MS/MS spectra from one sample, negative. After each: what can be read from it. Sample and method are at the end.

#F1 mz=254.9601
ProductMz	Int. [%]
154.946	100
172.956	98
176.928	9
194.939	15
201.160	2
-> Likely inorganic or metal-containing ion. (p = 0.80) The spectrum may be mixed. Eluted at 548 s. Collision energy 30.

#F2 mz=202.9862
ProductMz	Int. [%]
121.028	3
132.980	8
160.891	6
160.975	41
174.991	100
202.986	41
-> Tentative formulas, best first: C5H4N2O5P-, score 0.40. Mass differences fit CO to 174.991, C2H2O to 160.975. Eluted at 573 s. Collision energy 30.

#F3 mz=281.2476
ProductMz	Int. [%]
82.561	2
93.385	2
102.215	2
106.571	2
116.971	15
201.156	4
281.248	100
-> Tentative composition C18H33O2-. Eluted at 570 s. Collision energy 30.

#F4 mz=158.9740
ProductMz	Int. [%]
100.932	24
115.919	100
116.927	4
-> Likely inorganic or metal-containing ion. (p = 0.80). Eluted at 557 s. Collision energy 30.

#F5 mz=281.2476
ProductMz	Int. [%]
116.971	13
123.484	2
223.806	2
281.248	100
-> Composition C18H33O2-; not identified further. A better scan would help confirm this. Eluted at 568 s. Collision energy 30.

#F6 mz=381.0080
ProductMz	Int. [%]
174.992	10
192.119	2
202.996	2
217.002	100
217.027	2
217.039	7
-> Tentative formulas, best first: C11H13N2O9S2-, score 0.46; C14H10ClN4O5S-, score 0.13. Eluted at 558 s. Collision energy 30.

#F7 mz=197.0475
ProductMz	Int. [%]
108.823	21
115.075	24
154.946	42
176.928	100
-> Likely inorganic or metal-containing ion. A better scan would help confirm this. (p = 0.78). Eluted at 537 s. Collision energy 30.

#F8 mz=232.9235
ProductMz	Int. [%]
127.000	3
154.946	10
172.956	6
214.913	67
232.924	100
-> Likely inorganic or metal-containing ion. (p = 0.80). Eluted at 570 s. Collision energy 30.

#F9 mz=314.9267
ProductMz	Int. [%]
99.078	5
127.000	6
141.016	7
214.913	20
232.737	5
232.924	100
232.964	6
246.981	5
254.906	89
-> Likely inorganic or metal-containing ion. (p = 0.80). Eluted at 541 s. Collision energy 30.

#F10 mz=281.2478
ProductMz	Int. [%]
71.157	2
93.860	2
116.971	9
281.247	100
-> Composition C18H33O2-; not identified further. A better scan would help confirm this. Eluted at 524 s. Collision energy 30.

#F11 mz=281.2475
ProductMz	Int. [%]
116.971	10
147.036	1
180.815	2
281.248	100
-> Tentative composition C18H33O2-. A better scan would help confirm this. Eluted at 529 s. Collision energy 30.

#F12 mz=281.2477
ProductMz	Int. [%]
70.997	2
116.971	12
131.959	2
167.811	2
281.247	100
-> Composition C18H33O2-; not identified further. A better scan would help confirm this. Eluted at 553 s. Collision energy 30.

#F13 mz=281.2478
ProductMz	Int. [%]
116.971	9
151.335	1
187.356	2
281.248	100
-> Tentative composition C18H33O2-. A better scan would help confirm this. Eluted at 547 s. Collision energy 30.

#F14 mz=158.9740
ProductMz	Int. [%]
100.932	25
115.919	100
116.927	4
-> Likely inorganic or metal-containing ion. (p = 0.80). Eluted at 525 s. Collision energy 30.

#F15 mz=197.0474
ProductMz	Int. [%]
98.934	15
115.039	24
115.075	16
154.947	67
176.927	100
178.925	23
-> Likely inorganic or metal-containing ion. A better scan would help confirm this. (p = 0.71). Eluted at 567 s. Collision energy 30.

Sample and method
Organism or sample type: Homo sapiens
Acquired on: Thermo Q Exactive Plus Orbitrap
Preparation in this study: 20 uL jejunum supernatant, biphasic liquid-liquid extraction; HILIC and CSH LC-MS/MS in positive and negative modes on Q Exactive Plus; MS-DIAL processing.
Material: jejunum lumen supernatant
Method: CSH, negative mode
Time: time point 19
Run details: factor: Time point 19
Title: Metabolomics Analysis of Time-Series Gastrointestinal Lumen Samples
